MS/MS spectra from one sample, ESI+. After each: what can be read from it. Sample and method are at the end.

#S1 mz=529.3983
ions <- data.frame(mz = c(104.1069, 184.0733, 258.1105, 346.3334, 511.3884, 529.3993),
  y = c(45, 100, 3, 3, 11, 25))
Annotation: Mass differences fit H2O to 511.3884. Ranked ion formulas (unconfirmed): C32H53N2O4+ (93% of fragment height); C25H58N2O7P+ (100% of fragment height). The first would be C32H52N2O4 as [M+H]+. If C32H53N2O4+: peaks explained: 511.3884 C32H51N2O3+, 104.1069 C5H14NO+. Retention time: 484 s.

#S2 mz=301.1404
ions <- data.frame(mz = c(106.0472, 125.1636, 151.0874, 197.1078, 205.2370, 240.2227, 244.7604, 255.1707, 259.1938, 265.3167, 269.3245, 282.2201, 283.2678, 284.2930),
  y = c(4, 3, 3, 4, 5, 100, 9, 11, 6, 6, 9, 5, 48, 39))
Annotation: Ion formula C16H22NaO4+; adduct and structure open. A better scan would help confirm this. Some main peaks are unassigned, so the spectrum may be mixed. Retention time: 533 s.

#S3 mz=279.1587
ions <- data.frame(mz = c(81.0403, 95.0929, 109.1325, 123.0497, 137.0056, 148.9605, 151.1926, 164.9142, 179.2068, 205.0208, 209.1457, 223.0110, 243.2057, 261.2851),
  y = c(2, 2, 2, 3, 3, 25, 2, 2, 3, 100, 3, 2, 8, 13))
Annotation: Ion formula C16H23O4+; adduct and structure open. A better scan would help confirm this. Some main peaks are unassigned, so the spectrum may be mixed. Retention time: 491 s.

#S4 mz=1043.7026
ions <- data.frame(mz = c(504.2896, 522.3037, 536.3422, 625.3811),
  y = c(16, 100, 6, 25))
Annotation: Ion formula C52H105N2O14P2+; adduct and structure open. A better scan would help confirm this. Some main peaks are unassigned, so the spectrum may be mixed. Retention time: 467 s.

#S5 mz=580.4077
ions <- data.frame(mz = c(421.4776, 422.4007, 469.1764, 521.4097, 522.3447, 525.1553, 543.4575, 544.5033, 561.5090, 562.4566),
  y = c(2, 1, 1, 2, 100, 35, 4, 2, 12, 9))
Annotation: Tentative composition C28H59N3O7P+. A better scan would help confirm this. Retention time: 467 s.

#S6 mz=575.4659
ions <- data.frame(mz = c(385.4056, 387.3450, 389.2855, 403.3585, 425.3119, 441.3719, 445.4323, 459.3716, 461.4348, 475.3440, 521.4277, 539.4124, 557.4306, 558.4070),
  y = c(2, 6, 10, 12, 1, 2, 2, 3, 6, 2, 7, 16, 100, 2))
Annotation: Ion formula C36H63O5+; adduct and structure open. A better scan would help confirm this. Some main peaks are unassigned, so the spectrum may be mixed. Retention time: 508 s.

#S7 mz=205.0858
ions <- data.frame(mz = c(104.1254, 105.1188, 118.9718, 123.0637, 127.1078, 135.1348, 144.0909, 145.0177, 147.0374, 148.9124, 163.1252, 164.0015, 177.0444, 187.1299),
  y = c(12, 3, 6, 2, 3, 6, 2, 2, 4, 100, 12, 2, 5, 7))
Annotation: Tentative composition C12H13O3+. A better scan would help confirm this. Some main peaks are unassigned, so the spectrum may be mixed. Retention time: 501 s.

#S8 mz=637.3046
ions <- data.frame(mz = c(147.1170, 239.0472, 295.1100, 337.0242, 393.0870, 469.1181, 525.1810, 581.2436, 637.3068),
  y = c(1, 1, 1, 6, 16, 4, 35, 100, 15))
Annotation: Tentative composition C33H51O8P2+. This ion alone may not settle the call. Retention time: 468 s.
Peak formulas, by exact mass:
  637.3068 = C33H51O8P2+ (precursor)
  581.2436 = C29H43O8P2+ loss of C4H8
  525.1810 = C25H35O8P2+ loss of C8H16
  393.0870 = C15H23O8P2+
  337.0242 = C11H15O8P2+

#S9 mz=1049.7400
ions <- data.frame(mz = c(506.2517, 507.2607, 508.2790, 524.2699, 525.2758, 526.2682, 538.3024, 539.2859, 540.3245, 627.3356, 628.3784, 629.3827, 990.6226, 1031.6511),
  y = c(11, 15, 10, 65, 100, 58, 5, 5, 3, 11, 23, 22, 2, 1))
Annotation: Tentative composition C52H109N2O14P2+. What was isolated is the M+2 isotope of that ion. Retention time: 548 s.

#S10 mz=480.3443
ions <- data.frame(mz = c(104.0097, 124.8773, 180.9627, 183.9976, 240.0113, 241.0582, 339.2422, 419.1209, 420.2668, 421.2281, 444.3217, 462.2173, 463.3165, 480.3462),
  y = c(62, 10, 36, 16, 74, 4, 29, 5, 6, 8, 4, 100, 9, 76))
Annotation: Tentative composition C24H51NO6P+. A better scan would help confirm this. Retention time: 490 s.

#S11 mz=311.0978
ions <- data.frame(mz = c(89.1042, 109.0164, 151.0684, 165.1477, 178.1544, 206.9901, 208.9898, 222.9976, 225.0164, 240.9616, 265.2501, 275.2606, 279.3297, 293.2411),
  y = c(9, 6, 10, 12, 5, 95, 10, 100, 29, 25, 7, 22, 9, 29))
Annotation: Reads as siloxane background ion. A better scan would help confirm this. Retention time: 496 s.

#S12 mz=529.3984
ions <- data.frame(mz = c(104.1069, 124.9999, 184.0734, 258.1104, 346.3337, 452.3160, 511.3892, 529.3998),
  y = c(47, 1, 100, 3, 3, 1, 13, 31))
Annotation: Mass differences fit H2O to 511.3892. Ranked ion formulas (unconfirmed): C32H53N2O4+ (89% of fragment height). The first would be C32H52N2O4 as [M+H]+. If C32H53N2O4+: fragment formulas: 511.3892 C32H51N2O3+, 104.1069 C5H14NO+. Retention time: 460 s.

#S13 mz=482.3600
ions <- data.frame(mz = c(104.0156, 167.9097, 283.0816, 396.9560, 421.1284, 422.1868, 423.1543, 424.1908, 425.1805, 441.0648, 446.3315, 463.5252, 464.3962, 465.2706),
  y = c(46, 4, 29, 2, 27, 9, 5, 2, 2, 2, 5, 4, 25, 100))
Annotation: Ion formula C24H53NO6P+; adduct and structure open. A better scan would help confirm this. Some main peaks are unassigned, so the spectrum may be mixed. Retention time: 505 s.

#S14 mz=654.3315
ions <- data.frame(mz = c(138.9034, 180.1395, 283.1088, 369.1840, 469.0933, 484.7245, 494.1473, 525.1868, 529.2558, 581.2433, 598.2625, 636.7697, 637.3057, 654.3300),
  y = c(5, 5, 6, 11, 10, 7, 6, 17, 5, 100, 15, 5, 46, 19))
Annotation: C33H54NO8P2+; most likely C33H50O8P2 as [M+NH4]+. No structure assigned. A better scan would help confirm this. Retention time: 471 s.
Chance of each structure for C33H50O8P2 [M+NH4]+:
  CC(C)(C)c1ccc(OP2(=O)OCC3(CO2)COP(=O)(Oc2ccc(C(C)(C)C)cc2C(C)(C)C)OC3)c(C(C)(C)C)c1 (28%)
  something else (72%)
Peak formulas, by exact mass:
  654.3300 = C33H54NO8P2+ (precursor)
  637.3057 = C33H51O8P2+ loss of NH3
  581.2433 = C29H43O8P2+ loss of C4H11N
  369.1840 = C19H30O5P+
  283.1088 = C14H20O4P+

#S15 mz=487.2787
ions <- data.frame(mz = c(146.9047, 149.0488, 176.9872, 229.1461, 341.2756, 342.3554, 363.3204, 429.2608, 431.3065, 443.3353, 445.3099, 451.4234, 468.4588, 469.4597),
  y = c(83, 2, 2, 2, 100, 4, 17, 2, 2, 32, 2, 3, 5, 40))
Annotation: Tentative composition C23H45NaO7P+. A better scan would help confirm this. Some main peaks are unassigned, so the spectrum may be mixed. Retention time: 547 s.

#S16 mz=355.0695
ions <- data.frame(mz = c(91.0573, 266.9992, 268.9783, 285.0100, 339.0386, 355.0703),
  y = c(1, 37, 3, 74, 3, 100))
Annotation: Reads as siloxane background ion. Retention time: 474 s.

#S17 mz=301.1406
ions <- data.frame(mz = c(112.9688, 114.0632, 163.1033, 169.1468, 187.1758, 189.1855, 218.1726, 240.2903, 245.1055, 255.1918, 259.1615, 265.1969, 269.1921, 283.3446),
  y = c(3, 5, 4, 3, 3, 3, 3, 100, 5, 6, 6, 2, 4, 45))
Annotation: Ion formula C16H22NaO4+; adduct and structure open. This ion alone may not settle the call. Some main peaks are unassigned, so the spectrum may be mixed. Retention time: 497 s.

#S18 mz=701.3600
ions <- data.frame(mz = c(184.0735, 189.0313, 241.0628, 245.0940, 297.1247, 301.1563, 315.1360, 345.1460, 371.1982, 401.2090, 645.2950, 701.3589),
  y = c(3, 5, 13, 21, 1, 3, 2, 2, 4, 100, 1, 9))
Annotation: Tentative composition C35H59O10P2+. Retention time: 513 s.
Peak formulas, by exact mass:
  701.3589 = C35H59O10P2+ (precursor)
  401.2090 = C20H34O6P+
  245.0940 = C11H18O4P+
  241.0628 = C11H14O4P+
  189.0313 = C7H10O4P+

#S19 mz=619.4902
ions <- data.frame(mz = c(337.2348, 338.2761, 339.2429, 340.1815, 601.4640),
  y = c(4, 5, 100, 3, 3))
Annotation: Tentative composition C36H68NaO6+. A better scan would help confirm this. Some main peaks are unassigned, so the spectrum may be mixed. Retention time: 531 s.

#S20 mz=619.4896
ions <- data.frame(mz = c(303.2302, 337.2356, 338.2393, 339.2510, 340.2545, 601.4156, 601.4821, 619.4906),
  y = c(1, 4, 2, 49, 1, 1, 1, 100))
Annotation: Tentative composition C36H68NaO6+. Retention time: 506 s.
Peak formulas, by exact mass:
  619.4906 = C36H68NaO6+ (precursor)
  339.2510 = C18H36NaO4+
  337.2356 = C18H34NaO4+

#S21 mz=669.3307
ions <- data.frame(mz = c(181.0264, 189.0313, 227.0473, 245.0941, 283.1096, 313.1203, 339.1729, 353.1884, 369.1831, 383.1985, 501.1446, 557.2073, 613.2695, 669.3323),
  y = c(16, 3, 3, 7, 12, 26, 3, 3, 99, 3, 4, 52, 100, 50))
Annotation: Mass differences fit C4H8 to 613.2695. Ranked ion formulas (unconfirmed): C34H55O9P2+ (100% of fragment height). Retention time: 489 s.

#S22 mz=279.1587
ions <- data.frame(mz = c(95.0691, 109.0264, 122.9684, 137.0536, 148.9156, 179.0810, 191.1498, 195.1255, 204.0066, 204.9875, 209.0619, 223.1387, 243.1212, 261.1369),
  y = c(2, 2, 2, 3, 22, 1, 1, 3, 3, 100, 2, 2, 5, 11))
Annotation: Ion formula C16H23O4+; adduct and structure open. A better scan would help confirm this. Some main peaks are unassigned, so the spectrum may be mixed. Retention time: 466 s.

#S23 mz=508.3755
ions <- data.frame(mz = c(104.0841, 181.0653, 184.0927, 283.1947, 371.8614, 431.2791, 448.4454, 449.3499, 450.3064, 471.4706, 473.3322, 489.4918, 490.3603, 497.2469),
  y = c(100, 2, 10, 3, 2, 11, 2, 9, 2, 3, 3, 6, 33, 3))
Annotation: Tentative composition C26H55NO6P+. Retention time: 506 s.

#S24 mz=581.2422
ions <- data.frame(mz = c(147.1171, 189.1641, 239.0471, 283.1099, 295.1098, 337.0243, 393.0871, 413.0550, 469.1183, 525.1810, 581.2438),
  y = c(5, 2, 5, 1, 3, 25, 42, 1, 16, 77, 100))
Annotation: Mass differences fit C4H8 to 525.1810. Small ions: 147.1171 C11H15+. Ranked ion formulas (unconfirmed): C29H43O8P2+ (100% of fragment height). Retention time: 476 s.

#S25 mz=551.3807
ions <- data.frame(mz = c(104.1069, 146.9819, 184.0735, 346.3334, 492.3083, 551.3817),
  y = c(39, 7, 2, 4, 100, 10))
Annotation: Mass differences fit C3H9N to 492.3083. Small ions: 104.1069 C5H14NO+. Often a marker: 104.1069 (choline); isomers are possible. Retention time: 461 s.

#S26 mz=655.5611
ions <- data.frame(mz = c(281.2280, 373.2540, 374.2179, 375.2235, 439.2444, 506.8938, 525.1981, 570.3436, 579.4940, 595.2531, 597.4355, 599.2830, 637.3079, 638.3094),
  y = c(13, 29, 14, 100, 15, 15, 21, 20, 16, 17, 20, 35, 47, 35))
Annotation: Tentative composition C38H75N2O6+. A better scan would help confirm this. Retention time: 539 s.

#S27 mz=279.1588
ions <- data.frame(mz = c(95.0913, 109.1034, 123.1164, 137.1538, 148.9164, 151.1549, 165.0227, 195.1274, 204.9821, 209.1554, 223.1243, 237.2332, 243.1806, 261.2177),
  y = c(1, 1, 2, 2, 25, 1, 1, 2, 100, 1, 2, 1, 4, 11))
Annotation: Ion formula C16H23O4+; adduct and structure open. A better scan would help confirm this. Some main peaks are unassigned, so the spectrum may be mixed. Retention time: 533 s.

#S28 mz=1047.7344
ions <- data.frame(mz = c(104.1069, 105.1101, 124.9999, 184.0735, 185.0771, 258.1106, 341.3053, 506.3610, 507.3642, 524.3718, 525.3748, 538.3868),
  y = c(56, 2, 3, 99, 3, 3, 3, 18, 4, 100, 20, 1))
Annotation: Ion formula C52H109N2O14P2+; adduct and structure open. Likely class: Glycerophospholipids. Retention time: 544 s.
Peak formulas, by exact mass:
  506.3610 = C26H53NO6P+
  184.0735 = C5H15NO4P+
  104.1069 = C5H14NO+

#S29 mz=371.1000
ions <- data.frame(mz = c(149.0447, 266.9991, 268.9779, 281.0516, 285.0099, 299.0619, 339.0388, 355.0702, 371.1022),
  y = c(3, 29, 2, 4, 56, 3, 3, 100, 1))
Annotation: Reads as siloxane background ion. A better scan would help confirm this. Retention time: 470 s.

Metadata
Organism or sample type: Homo sapiens
Acquired on: LTQ Velos ETD
This injection: clinical group: undiagnosed disease network participant (proband or relative); method: LC-MS/MS lipidomics positive mode; material: blood plasma
Dataset: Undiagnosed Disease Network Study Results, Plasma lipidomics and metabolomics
